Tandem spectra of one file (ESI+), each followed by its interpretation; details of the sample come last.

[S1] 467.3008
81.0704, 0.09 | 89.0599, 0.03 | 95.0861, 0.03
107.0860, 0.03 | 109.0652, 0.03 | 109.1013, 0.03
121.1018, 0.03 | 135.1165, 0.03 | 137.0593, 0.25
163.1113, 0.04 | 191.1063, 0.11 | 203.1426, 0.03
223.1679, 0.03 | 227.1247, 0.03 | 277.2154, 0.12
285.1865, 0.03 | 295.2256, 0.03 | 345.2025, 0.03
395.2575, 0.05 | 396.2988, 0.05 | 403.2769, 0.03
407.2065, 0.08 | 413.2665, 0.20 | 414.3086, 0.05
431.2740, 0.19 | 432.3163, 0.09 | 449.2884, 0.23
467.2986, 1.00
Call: Best ion formula, uncertain: C26H44NO4S+. What was isolated is the M+1 isotope of that ion. Retention time: 5.2 min.

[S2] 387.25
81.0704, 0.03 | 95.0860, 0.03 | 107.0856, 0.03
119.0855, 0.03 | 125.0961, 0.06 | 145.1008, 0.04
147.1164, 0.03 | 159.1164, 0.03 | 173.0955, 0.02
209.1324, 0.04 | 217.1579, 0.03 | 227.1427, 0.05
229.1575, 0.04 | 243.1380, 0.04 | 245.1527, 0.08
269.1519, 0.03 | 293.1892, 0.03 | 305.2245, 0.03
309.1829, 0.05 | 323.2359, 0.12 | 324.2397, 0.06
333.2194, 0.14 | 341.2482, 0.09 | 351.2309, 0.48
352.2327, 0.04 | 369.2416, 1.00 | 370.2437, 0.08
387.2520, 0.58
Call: By mass alone: 125.0961 C8H13O+. Retention time: 5.2 min.

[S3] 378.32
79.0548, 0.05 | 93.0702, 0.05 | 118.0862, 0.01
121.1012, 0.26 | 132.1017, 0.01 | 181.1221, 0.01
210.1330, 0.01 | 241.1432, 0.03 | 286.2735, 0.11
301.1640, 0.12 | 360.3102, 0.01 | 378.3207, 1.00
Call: By mass alone: 132.1017 C6H14NO2+, 121.1012 C9H13+, 93.0702 C7H9+, 79.0548 C6H7+. Retention time: 5.3 min.

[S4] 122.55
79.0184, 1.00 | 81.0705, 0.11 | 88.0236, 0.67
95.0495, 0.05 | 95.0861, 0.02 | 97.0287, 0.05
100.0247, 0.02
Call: No annotation. Retention time: 5.3 min.

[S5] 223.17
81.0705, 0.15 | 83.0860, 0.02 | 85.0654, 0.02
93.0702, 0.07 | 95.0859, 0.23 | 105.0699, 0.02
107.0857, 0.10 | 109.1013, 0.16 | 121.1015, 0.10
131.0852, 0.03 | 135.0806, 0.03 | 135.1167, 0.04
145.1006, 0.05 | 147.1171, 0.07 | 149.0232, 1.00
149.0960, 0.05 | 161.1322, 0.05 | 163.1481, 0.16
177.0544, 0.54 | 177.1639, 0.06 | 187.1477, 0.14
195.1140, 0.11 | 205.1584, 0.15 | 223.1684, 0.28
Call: By mass alone: 163.1481 C12H19+, 161.1322 C12H17+, 149.0960 C10H13O+, 147.1171 C11H15+, 121.1015 C9H13+, 109.1013 C8H13+, 107.0857 C8H11+, 95.0859 C7H11+, 93.0702 C7H9+, 81.0705 C6H9+. Retention time: 5.5 min.

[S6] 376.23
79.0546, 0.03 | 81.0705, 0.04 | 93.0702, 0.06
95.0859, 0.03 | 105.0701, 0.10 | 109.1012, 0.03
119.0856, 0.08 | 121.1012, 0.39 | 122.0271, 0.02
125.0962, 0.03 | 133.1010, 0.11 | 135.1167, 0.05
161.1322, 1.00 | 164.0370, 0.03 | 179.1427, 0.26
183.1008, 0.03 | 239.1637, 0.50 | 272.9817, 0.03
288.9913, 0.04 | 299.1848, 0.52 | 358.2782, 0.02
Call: By mass alone: 161.1322 C12H17+, 133.1010 C10H13+, 121.1012 C9H13+, 119.0856 C9H11+, 105.0701 C8H9+, 93.0702 C7H9+. Retention time: 5.4 min.

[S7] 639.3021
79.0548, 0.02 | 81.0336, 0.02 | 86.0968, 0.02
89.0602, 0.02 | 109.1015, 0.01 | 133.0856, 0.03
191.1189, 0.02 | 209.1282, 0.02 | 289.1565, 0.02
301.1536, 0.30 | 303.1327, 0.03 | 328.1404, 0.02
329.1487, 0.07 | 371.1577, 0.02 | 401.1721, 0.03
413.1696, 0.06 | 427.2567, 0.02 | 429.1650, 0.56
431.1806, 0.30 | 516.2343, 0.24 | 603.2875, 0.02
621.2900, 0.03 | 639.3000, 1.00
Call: Unknown. Retention time: 5.3 min.

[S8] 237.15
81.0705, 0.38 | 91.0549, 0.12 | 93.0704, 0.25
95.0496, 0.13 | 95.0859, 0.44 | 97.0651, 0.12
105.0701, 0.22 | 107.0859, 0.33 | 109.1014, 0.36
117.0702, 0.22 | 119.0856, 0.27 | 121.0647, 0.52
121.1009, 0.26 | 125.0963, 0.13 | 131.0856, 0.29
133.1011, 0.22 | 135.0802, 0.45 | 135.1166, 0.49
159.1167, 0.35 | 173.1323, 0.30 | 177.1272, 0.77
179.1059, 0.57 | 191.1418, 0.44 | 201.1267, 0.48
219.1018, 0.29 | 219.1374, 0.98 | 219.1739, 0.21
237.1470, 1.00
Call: By mass alone: 173.1323 C13H17+, 159.1167 C12H15+, 135.1166 C10H15+, 135.0802 C9H11O+, 133.1011 C10H13+, 131.0856 C10H11+, 125.0963 C8H13O+, 121.1009 C9H13+, 121.0647 C8H9O+, 119.0856 C9H11+, 117.0702 C9H9+, 109.1014 C8H13+, 107.0859 C8H11+, 105.0701 C8H9+, 97.0651 C6H9O+, 95.0859 C7H11+, 95.0496 C6H7O+, 93.0704 C7H9+, 91.0549 C7H7+, 81.0705 C6H9+. Retention time: 5.4 min.

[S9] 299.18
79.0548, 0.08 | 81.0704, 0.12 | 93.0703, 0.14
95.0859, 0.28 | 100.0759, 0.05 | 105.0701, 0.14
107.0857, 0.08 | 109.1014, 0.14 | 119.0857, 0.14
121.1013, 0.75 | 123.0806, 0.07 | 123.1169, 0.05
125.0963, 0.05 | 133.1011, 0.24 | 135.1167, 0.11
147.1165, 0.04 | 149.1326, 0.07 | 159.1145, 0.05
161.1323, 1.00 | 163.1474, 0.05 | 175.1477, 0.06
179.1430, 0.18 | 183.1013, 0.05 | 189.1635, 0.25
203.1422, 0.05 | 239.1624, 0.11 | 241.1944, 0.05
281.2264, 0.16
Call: By mass alone: 161.1323 C12H17+, 149.1326 C11H17+, 135.1167 C10H15+, 133.1011 C10H13+, 123.0806 C8H11O+, 121.1013 C9H13+, 119.0857 C9H11+, 109.1014 C8H13+, 107.0857 C8H11+, 105.0701 C8H9+, 95.0859 C7H11+, 93.0703 C7H9+, 81.0704 C6H9+, 79.0548 C6H7+. Retention time: 5.4 min.

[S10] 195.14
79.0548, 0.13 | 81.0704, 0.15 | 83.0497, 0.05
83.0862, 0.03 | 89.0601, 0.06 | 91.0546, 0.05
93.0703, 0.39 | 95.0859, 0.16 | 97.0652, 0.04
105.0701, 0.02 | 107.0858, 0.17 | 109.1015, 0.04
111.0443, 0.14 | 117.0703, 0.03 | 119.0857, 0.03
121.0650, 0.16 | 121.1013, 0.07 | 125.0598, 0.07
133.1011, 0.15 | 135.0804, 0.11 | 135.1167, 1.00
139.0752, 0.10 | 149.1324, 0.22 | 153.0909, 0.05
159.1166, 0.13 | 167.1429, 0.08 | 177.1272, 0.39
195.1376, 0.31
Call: By mass alone: 125.0598 C7H9O2+, 121.1013 C9H13+, 121.0650 C8H9O+, 111.0443 C6H7O2+, 107.0858 C8H11+, 95.0859 C7H11+, 93.0703 C7H9+, 91.0546 C7H7+, 89.0601 C4H9O2+, 81.0704 C6H9+, 79.0548 C6H7+. Retention time: 5.4 min.

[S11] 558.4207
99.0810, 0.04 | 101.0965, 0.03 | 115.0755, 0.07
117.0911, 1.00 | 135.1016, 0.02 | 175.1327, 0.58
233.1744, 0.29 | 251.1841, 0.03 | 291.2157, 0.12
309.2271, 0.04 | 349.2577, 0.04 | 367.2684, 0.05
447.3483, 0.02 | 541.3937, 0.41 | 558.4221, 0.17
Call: By mass alone: 117.0911 C6H13O2+, 115.0755 C6H11O2+. Retention time: 5.3 min.

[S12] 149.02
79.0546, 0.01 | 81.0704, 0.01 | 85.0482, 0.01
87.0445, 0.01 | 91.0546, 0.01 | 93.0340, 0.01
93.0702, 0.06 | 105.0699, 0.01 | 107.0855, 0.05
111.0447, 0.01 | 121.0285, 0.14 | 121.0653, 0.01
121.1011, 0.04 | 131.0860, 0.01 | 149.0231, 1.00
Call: By mass alone: 93.0340 C6H5O+. Retention time: 5.2 min.

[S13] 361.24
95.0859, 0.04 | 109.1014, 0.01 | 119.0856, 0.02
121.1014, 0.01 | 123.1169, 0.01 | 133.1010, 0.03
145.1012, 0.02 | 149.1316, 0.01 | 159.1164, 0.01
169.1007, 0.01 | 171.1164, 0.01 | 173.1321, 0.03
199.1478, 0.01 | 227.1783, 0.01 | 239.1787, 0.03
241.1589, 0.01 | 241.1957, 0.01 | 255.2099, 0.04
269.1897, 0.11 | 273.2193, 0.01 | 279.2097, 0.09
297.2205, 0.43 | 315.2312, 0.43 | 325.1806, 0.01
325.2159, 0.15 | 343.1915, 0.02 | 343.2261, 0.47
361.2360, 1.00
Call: By mass alone: 173.1321 C13H17+, 145.1012 C11H13+, 133.1010 C10H13+, 119.0856 C9H11+, 95.0859 C7H11+. Retention time: 5.4 min.

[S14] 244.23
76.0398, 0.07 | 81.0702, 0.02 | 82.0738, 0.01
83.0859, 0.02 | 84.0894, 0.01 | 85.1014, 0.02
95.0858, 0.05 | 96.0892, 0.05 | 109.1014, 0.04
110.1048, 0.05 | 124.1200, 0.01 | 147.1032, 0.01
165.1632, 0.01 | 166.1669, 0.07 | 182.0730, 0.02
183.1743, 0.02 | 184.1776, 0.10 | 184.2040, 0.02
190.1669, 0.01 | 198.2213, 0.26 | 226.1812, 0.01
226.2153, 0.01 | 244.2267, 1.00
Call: Not annotated. Retention time: 5.3 min.

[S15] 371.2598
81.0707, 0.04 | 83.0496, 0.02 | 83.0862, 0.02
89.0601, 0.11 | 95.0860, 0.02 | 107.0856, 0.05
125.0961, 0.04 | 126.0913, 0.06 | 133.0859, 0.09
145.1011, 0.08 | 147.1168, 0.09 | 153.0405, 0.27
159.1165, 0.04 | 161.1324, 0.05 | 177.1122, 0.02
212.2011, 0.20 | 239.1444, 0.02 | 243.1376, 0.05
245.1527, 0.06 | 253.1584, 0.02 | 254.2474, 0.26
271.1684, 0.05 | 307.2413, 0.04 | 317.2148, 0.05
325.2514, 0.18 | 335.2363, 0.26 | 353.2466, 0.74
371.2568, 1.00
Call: By mass alone: 161.1324 C12H17+, 159.1165 C12H15+, 147.1168 C11H15+, 145.1011 C11H13+, 133.0859 C6H13O3+, 126.0913 C7H12NO+, 125.0961 C8H13O+, 107.0856 C8H11+, 89.0601 C4H9O2+. Retention time: 5.1 min.

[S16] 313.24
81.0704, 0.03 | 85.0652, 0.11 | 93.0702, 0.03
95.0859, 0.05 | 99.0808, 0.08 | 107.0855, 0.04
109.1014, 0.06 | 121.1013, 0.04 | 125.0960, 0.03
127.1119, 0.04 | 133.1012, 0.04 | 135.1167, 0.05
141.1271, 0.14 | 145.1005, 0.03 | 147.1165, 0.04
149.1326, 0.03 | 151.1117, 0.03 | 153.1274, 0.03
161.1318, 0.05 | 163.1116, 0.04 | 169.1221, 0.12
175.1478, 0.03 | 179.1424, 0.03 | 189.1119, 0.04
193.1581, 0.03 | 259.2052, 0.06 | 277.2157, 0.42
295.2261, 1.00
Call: By mass alone: 109.1014 C8H13+, 99.0808 C6H11O+, 95.0859 C7H11+, 85.0652 C5H9O+. Retention time: 5.2 min.

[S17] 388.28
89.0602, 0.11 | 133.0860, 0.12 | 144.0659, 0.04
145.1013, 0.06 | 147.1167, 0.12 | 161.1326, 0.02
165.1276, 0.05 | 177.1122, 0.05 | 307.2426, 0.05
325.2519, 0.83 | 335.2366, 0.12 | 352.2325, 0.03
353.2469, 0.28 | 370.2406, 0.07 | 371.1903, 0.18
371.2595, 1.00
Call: By mass alone: 165.1276 C11H17O+, 147.1167 C11H15+, 145.1013 C11H13+, 133.0860 C6H13O3+, 89.0602 C4H9O2+. Retention time: 5.3 min.

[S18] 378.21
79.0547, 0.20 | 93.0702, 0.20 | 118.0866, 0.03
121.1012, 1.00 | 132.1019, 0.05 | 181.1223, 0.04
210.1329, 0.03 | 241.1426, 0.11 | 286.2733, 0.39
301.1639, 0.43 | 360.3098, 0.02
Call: By mass alone: 121.1012 C9H13+, 93.0702 C7H9+, 79.0547 C6H7+. Retention time: 5.3 min.

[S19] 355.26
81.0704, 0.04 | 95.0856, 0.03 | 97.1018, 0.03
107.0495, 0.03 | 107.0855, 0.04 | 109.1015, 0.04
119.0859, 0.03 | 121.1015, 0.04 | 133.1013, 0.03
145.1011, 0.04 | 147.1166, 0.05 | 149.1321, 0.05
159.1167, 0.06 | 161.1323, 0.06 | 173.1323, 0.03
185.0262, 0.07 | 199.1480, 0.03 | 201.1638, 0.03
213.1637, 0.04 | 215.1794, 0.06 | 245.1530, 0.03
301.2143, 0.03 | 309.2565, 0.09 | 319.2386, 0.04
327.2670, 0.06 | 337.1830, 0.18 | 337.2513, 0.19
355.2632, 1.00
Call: By mass alone: 173.1323 C13H17+, 161.1323 C12H17+, 159.1167 C12H15+, 149.1321 C11H17+, 147.1166 C11H15+, 145.1011 C11H13+, 133.1013 C10H13+, 121.1015 C9H13+, 119.0859 C9H11+, 109.1015 C8H13+, 107.0855 C8H11+, 107.0495 C7H7O+, 97.1018 C7H13+, 95.0856 C7H11+, 81.0704 C6H9+. Retention time: 5.5 min.

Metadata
Sample origin: Homo sapiens
Instrument: Q Exactive
Material: feces
Method: Q Exactive
Title: AMG SeedGrant
